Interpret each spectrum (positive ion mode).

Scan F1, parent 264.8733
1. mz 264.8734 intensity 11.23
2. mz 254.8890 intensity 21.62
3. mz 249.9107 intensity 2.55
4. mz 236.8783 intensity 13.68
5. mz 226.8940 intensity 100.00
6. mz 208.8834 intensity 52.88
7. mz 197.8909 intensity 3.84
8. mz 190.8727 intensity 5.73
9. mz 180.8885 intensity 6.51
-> Reads as inorganic or metal-containing ion. Confidence 0.80. RT = 0.8 min

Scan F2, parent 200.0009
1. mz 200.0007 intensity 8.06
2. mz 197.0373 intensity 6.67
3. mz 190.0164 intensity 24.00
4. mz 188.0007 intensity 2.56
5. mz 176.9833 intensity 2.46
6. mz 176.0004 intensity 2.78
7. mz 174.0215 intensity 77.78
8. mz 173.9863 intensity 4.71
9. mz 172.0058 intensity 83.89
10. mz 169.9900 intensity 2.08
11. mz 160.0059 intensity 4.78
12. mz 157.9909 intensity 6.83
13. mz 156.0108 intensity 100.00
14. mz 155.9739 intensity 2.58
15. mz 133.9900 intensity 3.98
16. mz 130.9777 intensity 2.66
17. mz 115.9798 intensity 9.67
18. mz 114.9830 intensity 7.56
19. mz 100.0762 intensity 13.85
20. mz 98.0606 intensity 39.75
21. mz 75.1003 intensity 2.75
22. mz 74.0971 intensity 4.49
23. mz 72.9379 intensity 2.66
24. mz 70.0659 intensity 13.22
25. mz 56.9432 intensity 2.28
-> Probably not a sample metabolite as such: iron adduct ion, FeC6H10NO3+. Confidence 0.94. RT = 0.8 min

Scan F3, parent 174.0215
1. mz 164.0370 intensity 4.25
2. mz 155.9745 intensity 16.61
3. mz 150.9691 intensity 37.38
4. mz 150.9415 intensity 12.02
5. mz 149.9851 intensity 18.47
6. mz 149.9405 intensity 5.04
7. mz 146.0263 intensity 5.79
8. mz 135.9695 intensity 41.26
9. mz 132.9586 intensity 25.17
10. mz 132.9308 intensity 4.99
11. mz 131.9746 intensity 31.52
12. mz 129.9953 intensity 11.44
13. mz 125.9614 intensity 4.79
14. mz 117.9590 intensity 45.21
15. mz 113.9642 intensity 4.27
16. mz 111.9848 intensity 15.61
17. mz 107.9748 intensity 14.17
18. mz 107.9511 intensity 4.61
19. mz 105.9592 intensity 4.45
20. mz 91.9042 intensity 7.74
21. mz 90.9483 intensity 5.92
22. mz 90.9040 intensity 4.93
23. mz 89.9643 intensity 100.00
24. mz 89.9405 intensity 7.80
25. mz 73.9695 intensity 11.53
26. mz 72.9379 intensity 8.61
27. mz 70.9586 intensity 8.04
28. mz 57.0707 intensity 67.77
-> Reads as inorganic or metal-containing ion. Confidence 0.80. RT = 0.8 min

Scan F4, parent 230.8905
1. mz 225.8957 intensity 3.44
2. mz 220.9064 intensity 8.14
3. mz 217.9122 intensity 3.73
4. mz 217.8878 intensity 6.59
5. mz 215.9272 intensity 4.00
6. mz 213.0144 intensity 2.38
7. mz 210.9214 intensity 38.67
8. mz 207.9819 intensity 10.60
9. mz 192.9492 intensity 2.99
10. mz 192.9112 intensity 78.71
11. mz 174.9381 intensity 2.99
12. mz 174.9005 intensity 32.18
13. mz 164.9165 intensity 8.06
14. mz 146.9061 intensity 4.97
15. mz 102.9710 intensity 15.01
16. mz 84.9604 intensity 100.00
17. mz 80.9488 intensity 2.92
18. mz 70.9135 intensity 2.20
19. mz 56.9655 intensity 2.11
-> Reads as inorganic or metal-containing ion. Confidence 0.80. RT = 0.9 min

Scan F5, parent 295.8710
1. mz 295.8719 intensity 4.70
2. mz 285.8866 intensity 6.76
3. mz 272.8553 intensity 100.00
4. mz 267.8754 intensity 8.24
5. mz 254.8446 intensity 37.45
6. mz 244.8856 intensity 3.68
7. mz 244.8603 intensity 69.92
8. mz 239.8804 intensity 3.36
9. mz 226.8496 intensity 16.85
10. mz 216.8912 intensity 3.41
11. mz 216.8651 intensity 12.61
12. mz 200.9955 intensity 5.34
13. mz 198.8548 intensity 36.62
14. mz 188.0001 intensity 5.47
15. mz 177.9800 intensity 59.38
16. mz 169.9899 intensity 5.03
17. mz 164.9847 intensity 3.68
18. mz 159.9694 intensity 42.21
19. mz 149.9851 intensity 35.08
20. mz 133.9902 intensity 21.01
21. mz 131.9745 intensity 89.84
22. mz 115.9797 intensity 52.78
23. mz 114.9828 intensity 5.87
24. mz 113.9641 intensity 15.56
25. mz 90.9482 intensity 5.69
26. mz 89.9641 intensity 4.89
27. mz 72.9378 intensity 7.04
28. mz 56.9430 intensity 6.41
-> Reads as inorganic or metal-containing ion. Confidence 0.80. RT = 0.8 min

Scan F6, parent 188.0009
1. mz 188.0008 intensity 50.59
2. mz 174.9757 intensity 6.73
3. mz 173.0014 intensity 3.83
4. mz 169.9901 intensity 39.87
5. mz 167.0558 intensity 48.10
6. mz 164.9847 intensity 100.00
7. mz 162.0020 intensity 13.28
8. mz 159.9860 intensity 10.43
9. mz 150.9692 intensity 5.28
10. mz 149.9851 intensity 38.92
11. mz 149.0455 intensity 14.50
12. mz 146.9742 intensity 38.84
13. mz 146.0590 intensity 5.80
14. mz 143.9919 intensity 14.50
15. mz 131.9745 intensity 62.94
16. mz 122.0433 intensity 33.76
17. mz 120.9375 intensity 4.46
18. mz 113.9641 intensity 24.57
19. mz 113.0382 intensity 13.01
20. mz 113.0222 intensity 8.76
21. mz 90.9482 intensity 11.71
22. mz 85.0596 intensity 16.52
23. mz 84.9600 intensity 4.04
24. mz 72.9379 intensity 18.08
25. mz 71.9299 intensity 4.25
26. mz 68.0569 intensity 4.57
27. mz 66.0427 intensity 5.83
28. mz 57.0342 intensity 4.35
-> Reads as siloxane background ion. Confidence 0.95. RT = 0.9 min

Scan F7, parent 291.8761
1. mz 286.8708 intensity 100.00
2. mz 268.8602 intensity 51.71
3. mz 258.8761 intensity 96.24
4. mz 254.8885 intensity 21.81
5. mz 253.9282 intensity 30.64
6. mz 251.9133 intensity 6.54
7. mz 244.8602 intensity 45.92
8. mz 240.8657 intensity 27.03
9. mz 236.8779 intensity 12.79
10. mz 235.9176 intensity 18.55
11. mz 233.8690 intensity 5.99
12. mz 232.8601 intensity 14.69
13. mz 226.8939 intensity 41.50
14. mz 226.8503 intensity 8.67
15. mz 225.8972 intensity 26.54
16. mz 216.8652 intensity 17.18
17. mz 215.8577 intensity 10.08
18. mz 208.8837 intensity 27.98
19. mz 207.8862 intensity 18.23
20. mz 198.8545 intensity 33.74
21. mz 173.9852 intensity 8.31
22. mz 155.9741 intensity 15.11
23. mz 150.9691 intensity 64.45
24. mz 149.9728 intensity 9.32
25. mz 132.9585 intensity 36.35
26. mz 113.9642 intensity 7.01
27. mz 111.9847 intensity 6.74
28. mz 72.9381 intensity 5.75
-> Reads as inorganic or metal-containing ion. Confidence 0.65. RT = 0.8 min

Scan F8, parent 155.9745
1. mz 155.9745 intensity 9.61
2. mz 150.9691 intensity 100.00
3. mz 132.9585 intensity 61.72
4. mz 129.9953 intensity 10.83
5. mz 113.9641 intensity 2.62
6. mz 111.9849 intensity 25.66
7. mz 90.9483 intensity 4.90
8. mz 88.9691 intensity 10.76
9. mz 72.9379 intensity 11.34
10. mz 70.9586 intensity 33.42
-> Reads as inorganic or metal-containing ion. Confidence 0.80. RT = 0.8 min

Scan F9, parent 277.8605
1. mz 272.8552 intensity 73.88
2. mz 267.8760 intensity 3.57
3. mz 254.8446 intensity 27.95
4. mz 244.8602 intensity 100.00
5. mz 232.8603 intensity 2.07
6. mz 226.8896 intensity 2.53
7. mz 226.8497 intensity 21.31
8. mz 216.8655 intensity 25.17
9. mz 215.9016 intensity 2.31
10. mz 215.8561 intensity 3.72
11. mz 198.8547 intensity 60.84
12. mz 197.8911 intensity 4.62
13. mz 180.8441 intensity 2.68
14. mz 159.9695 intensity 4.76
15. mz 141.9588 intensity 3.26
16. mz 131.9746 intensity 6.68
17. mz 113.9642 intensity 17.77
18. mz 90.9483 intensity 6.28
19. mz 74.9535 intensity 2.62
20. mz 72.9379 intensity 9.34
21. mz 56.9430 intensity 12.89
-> Reads as inorganic or metal-containing ion. Confidence 0.80. RT = 0.8 min

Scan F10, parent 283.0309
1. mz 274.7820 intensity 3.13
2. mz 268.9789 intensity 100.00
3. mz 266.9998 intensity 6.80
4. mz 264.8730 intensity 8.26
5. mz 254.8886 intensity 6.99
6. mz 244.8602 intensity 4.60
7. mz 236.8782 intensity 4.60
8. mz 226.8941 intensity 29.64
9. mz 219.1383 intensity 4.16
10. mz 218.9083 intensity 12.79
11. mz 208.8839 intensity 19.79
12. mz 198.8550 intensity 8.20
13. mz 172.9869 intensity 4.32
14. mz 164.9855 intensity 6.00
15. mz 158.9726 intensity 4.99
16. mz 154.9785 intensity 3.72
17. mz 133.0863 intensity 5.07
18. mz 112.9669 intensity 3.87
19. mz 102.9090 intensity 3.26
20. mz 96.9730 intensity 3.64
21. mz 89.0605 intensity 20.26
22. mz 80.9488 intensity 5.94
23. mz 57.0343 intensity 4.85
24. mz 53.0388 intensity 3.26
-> Reads as inorganic or metal-containing ion. Confidence 0.65. RT = 0.9 min

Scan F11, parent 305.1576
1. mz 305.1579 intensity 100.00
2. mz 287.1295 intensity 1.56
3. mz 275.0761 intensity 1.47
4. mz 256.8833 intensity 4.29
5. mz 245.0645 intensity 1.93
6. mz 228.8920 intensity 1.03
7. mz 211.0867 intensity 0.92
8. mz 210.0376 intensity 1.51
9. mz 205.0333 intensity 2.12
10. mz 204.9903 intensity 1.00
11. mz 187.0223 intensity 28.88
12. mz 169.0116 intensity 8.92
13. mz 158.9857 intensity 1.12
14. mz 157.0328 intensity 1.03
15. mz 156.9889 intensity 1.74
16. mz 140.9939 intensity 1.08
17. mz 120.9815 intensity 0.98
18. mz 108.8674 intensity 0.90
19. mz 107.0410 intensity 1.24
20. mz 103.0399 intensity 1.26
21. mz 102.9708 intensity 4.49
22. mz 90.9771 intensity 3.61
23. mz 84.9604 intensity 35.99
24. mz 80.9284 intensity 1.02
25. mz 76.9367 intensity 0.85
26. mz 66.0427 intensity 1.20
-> Best ion formula, uncertain: C12H26NaO7+. Another ion of the same compound would help confirm this. RT = 0.9 min

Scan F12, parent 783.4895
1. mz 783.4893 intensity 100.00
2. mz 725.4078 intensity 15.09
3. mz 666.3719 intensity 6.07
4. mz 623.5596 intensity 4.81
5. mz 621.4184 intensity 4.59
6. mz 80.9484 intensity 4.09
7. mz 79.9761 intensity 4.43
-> Best ion formula, uncertain: C41H68N4NaO9+. Another ion of the same compound would help confirm this. RT = 0.9 min

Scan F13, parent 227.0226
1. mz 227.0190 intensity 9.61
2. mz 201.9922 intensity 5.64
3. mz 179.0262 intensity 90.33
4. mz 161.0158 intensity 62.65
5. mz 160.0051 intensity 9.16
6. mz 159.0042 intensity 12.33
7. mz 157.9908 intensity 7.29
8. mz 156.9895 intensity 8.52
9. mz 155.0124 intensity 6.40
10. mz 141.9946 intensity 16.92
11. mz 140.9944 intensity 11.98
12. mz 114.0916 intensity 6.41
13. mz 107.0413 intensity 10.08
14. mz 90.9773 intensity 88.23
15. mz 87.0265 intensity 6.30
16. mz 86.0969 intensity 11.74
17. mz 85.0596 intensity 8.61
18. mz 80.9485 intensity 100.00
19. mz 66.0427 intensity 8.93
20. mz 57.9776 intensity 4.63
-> Reads as inorganic or metal-containing ion. This scan alone may not settle the call. Confidence 0.78. RT = 0.9 min

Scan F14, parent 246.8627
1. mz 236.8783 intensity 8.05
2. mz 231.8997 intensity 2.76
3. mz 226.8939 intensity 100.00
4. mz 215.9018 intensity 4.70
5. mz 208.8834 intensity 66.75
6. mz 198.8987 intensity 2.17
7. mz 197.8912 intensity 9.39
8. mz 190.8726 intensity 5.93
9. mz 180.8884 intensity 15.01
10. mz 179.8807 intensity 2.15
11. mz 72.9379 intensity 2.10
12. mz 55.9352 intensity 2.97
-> Reads as inorganic or metal-containing ion. Confidence 0.80. RT = 0.8 min

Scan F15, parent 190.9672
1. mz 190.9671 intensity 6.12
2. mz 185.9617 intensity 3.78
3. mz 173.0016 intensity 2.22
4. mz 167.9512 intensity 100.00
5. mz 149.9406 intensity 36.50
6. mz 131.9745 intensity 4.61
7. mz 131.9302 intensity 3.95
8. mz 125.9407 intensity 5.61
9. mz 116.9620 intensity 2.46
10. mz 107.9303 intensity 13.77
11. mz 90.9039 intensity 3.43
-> Reads as inorganic or metal-containing ion. Confidence 0.80. RT = 0.8 min

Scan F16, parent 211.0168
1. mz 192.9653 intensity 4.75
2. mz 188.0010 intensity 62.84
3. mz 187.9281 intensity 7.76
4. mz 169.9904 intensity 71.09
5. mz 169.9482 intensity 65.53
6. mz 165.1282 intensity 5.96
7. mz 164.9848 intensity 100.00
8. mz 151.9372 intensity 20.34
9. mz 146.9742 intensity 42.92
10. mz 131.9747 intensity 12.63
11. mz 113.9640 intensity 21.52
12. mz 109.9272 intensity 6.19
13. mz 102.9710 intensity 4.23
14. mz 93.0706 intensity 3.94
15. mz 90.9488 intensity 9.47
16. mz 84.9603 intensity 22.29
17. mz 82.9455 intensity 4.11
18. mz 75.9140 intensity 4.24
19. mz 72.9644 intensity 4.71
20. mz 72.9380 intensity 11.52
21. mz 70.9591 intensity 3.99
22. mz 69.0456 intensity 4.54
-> Reads as inorganic or metal-containing ion. Confidence 0.80. RT = 0.9 min

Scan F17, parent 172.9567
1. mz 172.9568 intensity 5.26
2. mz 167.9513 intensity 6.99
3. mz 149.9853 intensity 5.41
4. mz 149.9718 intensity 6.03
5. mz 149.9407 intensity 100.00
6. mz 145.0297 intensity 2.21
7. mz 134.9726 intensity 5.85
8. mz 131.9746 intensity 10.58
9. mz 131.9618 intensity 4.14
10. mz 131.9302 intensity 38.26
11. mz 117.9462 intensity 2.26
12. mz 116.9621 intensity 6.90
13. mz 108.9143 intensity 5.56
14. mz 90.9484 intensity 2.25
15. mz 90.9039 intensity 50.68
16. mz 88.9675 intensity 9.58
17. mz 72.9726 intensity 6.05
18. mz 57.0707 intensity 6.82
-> Reads as inorganic or metal-containing ion. Confidence 0.80. RT = 0.8 min

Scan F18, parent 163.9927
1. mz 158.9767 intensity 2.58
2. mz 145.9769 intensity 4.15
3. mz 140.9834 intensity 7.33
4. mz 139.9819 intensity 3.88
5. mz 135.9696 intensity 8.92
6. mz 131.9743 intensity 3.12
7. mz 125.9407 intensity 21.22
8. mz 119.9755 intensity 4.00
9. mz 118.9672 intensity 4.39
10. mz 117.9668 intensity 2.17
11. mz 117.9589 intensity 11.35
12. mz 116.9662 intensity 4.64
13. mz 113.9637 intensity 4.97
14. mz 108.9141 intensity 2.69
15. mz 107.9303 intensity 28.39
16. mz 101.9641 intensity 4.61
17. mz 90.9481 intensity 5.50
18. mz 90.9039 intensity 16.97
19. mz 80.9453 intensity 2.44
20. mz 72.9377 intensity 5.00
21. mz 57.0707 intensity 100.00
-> Reads as inorganic or metal-containing ion. Confidence 0.65. RT = 0.8 min

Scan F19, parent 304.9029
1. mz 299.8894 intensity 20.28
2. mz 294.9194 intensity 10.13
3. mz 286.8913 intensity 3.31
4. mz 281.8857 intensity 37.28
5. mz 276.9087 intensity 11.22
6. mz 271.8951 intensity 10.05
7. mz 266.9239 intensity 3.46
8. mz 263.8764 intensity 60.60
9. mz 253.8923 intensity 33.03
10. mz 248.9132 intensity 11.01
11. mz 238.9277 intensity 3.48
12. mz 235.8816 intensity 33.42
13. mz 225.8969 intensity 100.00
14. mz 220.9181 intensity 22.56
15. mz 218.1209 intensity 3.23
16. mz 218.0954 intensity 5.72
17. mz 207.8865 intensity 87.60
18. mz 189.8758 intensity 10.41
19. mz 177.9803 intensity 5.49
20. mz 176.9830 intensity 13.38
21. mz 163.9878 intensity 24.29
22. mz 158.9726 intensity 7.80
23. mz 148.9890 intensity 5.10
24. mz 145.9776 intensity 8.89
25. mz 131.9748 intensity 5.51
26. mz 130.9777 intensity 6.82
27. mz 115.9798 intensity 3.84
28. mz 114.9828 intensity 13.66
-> Reads as inorganic or metal-containing ion. Confidence 0.65. RT = 0.8 min

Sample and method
MS platform: Q Exactive HF
Preparation in this study: Methanol extract or standards injected on Kinetex C18 micro-flow column (150x1 mm) with water/acetonitrile 0.1% formic acid gradient; post-column ammonium acetate make-up and chymotrypsin infusion; Q Exactive HF, positive mode.
Run type: standard
Study: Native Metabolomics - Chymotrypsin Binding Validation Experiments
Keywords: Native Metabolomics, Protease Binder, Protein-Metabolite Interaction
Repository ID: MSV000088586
